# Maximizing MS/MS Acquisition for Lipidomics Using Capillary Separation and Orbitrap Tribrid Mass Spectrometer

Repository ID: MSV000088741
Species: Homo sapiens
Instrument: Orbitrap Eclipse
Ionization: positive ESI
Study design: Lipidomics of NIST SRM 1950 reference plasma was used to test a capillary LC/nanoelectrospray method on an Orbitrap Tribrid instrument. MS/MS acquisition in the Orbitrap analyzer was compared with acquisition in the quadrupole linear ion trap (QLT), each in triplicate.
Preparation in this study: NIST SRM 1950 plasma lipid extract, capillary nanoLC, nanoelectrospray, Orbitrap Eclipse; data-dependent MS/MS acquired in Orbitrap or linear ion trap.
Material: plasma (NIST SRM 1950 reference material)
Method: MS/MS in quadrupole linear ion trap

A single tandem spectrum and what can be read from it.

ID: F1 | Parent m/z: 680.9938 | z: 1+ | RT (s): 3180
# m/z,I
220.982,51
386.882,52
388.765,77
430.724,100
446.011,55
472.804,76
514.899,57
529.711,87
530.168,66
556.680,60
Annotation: Likely inorganic or metal-containing ion. Confidence 0.65.
